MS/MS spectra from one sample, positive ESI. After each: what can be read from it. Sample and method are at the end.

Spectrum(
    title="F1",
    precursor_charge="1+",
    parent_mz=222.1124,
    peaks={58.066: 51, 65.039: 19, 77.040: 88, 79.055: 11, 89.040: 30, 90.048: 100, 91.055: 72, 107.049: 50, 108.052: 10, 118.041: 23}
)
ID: Ion formula C12H16NO3+; adduct and structure open. tR 41 s.
Peaks:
- 58.066 C3H8N+
- 65.039 C5H5+
- 77.040 C6H5+
- 79.055 C6H7+
- 91.055 C7H7+
- 107.049 C7H7O+

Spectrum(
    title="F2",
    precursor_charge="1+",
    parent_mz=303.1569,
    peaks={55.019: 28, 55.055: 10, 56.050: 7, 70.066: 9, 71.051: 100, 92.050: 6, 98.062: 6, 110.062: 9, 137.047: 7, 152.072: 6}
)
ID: Fragments with one fitting formula: 92.050 C6H6N+, 70.066 C4H8N+, 56.050 C3H6N+, 55.055 C4H7+, 55.019 C3H3O+. No formula scored well. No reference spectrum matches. tR 56 s.

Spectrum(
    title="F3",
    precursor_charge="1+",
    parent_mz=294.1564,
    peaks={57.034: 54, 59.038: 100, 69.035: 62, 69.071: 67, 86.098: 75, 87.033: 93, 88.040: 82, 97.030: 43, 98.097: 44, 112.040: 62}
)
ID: Fragments with one fitting formula: 98.097 C6H12N+, 88.040 C3H6NO2+, 69.071 C5H9+, 57.034 C3H5O+. No formula scored well. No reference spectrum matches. tR 60 s.

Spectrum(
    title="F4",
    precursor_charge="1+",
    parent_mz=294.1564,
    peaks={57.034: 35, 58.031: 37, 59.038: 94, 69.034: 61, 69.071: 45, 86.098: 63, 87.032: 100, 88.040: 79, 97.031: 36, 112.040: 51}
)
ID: Fragments with one fitting formula: 88.040 C3H6NO2+, 86.098 C5H12N+, 69.071 C5H9+, 69.034 C4H5O+, 57.034 C3H5O+. Commonly read as 86.098 (leucine or isoleucine immonium), though other structures fit. No formula scored well. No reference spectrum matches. tR 62 s.

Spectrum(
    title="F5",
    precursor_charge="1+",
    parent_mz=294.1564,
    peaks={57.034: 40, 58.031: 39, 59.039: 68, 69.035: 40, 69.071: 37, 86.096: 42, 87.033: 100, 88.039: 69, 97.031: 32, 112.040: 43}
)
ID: Fragments with one fitting formula: 88.039 C3H6NO2+, 86.096 C5H12N+, 69.071 C5H9+, 57.034 C3H5O+. Commonly read as 86.096 (leucine or isoleucine immonium), though other structures fit. No formula scored well. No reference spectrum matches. tR 66 s.

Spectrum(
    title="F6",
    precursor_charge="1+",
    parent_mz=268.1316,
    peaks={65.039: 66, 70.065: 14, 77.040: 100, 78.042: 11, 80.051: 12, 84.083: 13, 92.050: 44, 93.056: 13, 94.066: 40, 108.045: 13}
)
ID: Ranked ion formulas (unconfirmed): C17H18NO2+, score 0.87. Top candidate: [M+H]+ of C17H17NO2. Under C17H18NO2+: main product ions: 108.045 C6H6NO+, 94.066 C6H8N+, 92.050 C6H6N+, 80.051 C5H6N+, 77.040 C6H5+, 70.065 C4H8N+, 65.039 C5H5+. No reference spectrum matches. tR 85 s.

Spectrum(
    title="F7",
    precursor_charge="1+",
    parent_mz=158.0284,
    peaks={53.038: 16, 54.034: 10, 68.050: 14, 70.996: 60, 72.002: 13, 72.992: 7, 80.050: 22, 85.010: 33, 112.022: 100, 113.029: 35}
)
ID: Precursor loses CH2O2 to 112.022. Fragments with one fitting formula: 80.050 C5H6N+, 68.050 C4H6N+, 54.034 C3H4N+, 53.038 C4H5+. No formula scored well. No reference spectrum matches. tR 89 s.

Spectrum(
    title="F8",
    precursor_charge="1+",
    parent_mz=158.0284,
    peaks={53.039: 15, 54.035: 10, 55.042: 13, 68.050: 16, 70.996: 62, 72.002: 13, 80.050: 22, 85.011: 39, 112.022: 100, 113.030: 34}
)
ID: Precursor loses CH2O2 to 112.022. Fragments with one fitting formula: 80.050 C5H6N+, 68.050 C4H6N+, 54.035 C3H4N+, 53.039 C4H5+. No formula scored well. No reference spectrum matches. tR 93 s.

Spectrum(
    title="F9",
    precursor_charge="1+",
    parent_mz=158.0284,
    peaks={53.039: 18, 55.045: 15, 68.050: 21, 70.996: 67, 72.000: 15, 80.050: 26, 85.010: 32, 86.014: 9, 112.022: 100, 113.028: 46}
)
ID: Fragments with one fitting formula: 80.050 C5H6N+, 68.050 C4H6N+, 53.039 C4H5+. No formula scored well. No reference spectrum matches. tR 95 s.

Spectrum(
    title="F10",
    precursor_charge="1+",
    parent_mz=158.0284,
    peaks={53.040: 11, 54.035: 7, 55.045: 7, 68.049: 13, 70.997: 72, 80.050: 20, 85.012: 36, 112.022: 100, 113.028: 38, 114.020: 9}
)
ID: Fragments with one fitting formula: 80.050 C5H6N+, 54.035 C3H4N+, 53.040 C4H5+. No formula scored well. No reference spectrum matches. tR 97 s.

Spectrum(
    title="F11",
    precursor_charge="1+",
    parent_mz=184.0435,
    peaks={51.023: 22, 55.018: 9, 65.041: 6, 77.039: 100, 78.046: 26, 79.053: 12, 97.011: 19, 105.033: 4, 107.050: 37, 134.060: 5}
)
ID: Ranked ion formulas (unconfirmed): C8H10NO2S+, score 0.63. Top candidate: [M+H]+ of C8H9NO2S. Under C8H10NO2S+: assigned ions: 134.060 C8H8NO+, 107.050 C7H7O+, 105.033 C7H5O+, 97.011 C5H5S+, 79.053 C6H7+, 77.039 C6H5+, 55.018 C3H3O+, 51.023 C4H3+. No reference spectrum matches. tR 114 s.

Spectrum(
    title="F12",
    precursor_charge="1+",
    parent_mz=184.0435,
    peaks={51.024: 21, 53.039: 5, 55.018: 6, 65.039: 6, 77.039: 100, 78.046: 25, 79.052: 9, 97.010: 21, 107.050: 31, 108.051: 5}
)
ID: Ranked ion formulas (unconfirmed): C8H10NO2S+, score 0.52. Top candidate: [M+H]+ of C8H9NO2S. Under C8H10NO2S+: main product ions: 107.050 C7H7O+, 97.010 C5H5S+, 77.039 C6H5+, 65.039 C5H5+, 55.018 C3H3O+, 53.039 C4H5+. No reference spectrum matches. tR 118 s.

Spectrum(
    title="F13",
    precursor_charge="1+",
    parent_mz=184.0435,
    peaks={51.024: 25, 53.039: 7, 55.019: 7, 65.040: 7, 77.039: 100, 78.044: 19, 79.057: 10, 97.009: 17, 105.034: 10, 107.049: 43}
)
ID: Fragments with one fitting formula: 77.039 C6H5+, 55.019 C3H3O+, 53.039 C4H5+, 51.024 C4H3+. Ranked ion formulas (unconfirmed): C8H10NO2S+, score 0.32. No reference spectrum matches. tR 120 s.

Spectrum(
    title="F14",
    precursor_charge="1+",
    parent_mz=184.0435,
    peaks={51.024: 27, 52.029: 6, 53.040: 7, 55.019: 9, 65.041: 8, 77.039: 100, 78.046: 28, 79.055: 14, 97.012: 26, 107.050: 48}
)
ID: Fragments with one fitting formula: 107.050 C7H7O+, 77.039 C6H5+, 51.024 C4H3+. Ranked ion formulas (unconfirmed): C8H10NO2S+, score 0.35. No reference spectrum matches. tR 122 s.

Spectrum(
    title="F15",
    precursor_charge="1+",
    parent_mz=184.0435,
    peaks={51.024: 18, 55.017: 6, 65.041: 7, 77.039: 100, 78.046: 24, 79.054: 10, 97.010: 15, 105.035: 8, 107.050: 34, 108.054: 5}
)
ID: Ranked ion formulas (unconfirmed): C8H10NO2S+, score 0.66. Top candidate: [M+H]+ of C8H9NO2S. Under C8H10NO2S+: main product ions: 107.050 C7H7O+, 97.010 C5H5S+, 79.054 C6H7+, 77.039 C6H5+, 55.017 C3H3O+, 51.024 C4H3+. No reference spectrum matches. tR 124 s.

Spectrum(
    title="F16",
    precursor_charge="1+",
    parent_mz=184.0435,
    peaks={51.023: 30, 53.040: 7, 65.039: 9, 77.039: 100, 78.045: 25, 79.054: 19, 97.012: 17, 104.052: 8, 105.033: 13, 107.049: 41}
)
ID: Ranked ion formulas (unconfirmed): C8H10NO2S+, score 0.70. Top candidate: [M+H]+ of C8H9NO2S. Under C8H10NO2S+: assigned ions: 107.049 C7H7O+, 105.033 C7H5O+, 79.054 C6H7+, 77.039 C6H5+, 65.039 C5H5+, 51.023 C4H3+. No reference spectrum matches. tR 126 s.

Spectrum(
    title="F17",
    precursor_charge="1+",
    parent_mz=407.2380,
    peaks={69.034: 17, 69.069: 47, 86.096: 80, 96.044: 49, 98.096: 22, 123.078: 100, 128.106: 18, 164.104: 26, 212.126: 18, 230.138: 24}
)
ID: Fragments with one fitting formula: 98.096 C6H12N+, 86.096 C5H12N+, 69.069 C5H9+. Commonly read as 86.096 (leucine or isoleucine immonium), though other structures fit. No formula scored well. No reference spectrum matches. tR 322 s.

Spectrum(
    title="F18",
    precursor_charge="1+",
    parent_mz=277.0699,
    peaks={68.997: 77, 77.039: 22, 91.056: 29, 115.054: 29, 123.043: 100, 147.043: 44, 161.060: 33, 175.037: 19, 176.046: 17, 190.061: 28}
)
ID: Ion C14H13O6+, likely [M+H]+ of C14H12O6; structure open. tR 326 s.
Peaks:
- 68.997 C3HO2+
- 77.039 C6H5+
- 115.054 C9H7+
- 123.043 C7H7O2+
- 147.043 C9H7O2+
- 161.060 C10H9O2+

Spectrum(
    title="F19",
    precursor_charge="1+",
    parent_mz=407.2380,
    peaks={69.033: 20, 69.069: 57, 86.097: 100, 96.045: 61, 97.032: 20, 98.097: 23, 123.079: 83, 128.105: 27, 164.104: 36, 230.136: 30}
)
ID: Fragments with one fitting formula: 98.097 C6H12N+, 86.097 C5H12N+, 69.069 C5H9+. Commonly read as 86.097 (leucine or isoleucine immonium), though other structures fit. No formula scored well. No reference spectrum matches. tR 330 s.

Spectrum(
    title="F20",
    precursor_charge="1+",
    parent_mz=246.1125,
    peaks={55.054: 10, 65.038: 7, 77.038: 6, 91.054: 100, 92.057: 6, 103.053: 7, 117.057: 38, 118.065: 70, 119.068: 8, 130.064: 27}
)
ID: Best ion formula, uncertain: C14H16NO3+. tR 344 s.
Peaks:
- 55.054 C4H7+
- 65.038 C5H5+
- 77.038 C6H5+
- 91.054 C7H7+
- 103.053 C8H7+
- 118.065 C8H8N+
- 130.064 C9H8N+

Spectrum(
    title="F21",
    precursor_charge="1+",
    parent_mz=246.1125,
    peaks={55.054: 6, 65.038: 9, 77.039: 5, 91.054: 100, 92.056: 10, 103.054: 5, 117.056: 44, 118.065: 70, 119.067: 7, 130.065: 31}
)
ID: Best ion formula, uncertain: C14H16NO3+. tR 349 s.
Peaks:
- 55.054 C4H7+
- 65.038 C5H5+
- 77.039 C6H5+
- 91.054 C7H7+
- 103.054 C8H7+
- 118.065 C8H8N+
- 130.065 C9H8N+

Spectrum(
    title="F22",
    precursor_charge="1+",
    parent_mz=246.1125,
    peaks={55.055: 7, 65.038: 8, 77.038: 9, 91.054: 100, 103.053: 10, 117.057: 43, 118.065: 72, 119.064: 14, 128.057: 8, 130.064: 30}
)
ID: Best ion formula, uncertain: C14H16NO3+. tR 351 s.
Peaks:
- 55.055 C4H7+
- 65.038 C5H5+
- 77.038 C6H5+
- 91.054 C7H7+
- 103.053 C8H7+
- 118.065 C8H8N+

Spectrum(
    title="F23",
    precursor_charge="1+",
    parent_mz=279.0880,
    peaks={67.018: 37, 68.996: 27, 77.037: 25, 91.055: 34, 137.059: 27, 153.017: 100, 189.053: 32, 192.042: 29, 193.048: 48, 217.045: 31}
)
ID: Fragments with one fitting formula: 91.055 C7H7+. Commonly read as 91.055 (benzyl or tropylium), though other structures fit. Ranked ion formulas (unconfirmed): C12H12FN4O3+, score 0.26. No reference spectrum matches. tR 353 s.

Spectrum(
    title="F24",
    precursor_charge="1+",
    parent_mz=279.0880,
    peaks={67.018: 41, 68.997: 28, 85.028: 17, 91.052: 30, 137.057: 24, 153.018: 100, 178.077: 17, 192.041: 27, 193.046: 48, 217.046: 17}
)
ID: No formula scored well. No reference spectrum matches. tR 355 s.

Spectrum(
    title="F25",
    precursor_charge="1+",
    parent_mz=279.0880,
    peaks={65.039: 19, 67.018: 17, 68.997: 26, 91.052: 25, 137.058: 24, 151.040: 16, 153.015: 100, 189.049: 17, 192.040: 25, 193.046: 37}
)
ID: Fragments with one fitting formula: 65.039 C5H5+. No formula scored well. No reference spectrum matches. tR 357 s.

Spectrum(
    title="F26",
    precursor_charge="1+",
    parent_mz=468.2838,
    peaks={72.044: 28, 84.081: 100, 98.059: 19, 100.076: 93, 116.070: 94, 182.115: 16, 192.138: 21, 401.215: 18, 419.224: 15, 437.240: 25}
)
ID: Precursor loses CH5N to 437.240. Fragments with one fitting formula: 116.070 C5H10NO2+, 84.081 C5H10N+, 72.044 C3H6NO+. Commonly read as 84.081 (lysine or pipecolate immonium), though other structures fit. Ranked ion formulas (unconfirmed): C27H38N3O4+, score 0.20. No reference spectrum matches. tR 359 s.

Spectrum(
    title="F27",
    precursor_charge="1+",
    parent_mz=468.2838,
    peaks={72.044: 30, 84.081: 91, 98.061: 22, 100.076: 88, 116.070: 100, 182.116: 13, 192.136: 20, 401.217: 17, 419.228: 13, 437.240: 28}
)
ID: Precursor loses CH5N to 437.240. Fragments with one fitting formula: 116.070 C5H10NO2+, 98.061 C5H8NO+, 84.081 C5H10N+, 72.044 C3H6NO+. Commonly read as 84.081 (lysine or pipecolate immonium), though other structures fit. No formula scored well. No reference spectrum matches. tR 361 s.

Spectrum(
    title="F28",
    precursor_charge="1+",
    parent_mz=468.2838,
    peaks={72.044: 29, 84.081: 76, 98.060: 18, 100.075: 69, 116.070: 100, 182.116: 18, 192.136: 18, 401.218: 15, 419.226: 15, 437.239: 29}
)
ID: Fragments with one fitting formula: 116.070 C5H10NO2+, 84.081 C5H10N+, 72.044 C3H6NO+. Commonly read as 84.081 (lysine or pipecolate immonium), though other structures fit. Ranked ion formulas (unconfirmed): C27H38N3O4+, score 0.24. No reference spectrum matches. tR 363 s.

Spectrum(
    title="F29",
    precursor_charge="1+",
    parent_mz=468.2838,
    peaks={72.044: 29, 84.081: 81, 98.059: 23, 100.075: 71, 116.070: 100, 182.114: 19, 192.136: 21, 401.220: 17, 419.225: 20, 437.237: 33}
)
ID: Fragments with one fitting formula: 116.070 C5H10NO2+, 84.081 C5H10N+, 72.044 C3H6NO+. Commonly read as 84.081 (lysine or pipecolate immonium), though other structures fit. Ranked ion formulas (unconfirmed): C27H38N3O4+, score 0.25. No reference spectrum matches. tR 366 s.

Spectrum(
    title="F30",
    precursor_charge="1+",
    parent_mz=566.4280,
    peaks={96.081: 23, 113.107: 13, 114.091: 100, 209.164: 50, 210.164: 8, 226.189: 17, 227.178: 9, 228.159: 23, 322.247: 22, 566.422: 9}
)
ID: Tentatively O=C1CCCCCNC(=O)CCCCCNC(=O)CCCCCNC(=O)CCCCCNC(=O)CCCCCN1 (C30H55N5O5, [M+H]+). This scan alone may not settle the call. tR 367 s.
Peaks:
- 96.081 C6H10N+
- 113.107 C6H13N2+
- 114.091 C6H12NO+
- 209.164 C12H21N2O+
- 226.189 C12H24N3O+
- 227.178 C17H23+
- 228.159 C12H22NO3+
- 322.247 C18H32N3O2+
- 566.422 precursor
Possible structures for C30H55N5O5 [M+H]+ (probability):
- O=C1CCCCCNC(=O)CCCCCNC(=O)CCCCCNC(=O)CCCCCNC(=O)CCCCCN1: 51%
- something else: 49%

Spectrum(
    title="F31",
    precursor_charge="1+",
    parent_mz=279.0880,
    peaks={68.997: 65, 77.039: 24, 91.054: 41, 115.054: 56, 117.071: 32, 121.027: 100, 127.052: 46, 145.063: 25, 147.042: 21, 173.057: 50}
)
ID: Fragments with one fitting formula: 117.071 C9H9+, 77.039 C6H5+. Ranked ion formulas (unconfirmed): C12H12FN4O3+, score 0.27. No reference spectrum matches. tR 370 s.

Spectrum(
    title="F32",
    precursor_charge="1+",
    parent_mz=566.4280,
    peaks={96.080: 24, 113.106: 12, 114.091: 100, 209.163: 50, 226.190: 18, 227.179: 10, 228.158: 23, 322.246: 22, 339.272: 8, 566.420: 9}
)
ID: Fragments with one fitting formula: 113.106 C6H13N2+, 96.080 C6H10N+. No formula scored well. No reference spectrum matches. tR 371 s.

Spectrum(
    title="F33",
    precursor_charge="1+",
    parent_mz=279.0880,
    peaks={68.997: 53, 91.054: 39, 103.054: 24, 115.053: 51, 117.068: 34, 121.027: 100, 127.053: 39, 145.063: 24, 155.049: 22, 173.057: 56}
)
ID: Fragments with one fitting formula: 103.054 C8H7+, 91.054 C7H7+. Commonly read as 91.054 (benzyl or tropylium), though other structures fit. No formula scored well. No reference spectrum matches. tR 372 s.

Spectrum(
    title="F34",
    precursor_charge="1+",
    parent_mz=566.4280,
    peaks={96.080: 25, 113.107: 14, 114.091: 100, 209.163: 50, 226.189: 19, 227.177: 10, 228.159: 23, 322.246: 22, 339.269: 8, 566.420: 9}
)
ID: Fragments with one fitting formula: 113.107 C6H13N2+, 96.080 C6H10N+. No formula scored well. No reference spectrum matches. tR 374 s.

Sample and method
Species named by the depositors: Fungi
Mass spectrometer: 6520B Q-TOF LC/MS
Study design: Fungal extracts were analysed by LC-MS/MS for molecular networking in GNPS, aiming at nonribosomal peptide discovery.
Title: Fungi 20211126 Molecular networking parameters
Tags: Fungi, NRPs, GNPS
Repository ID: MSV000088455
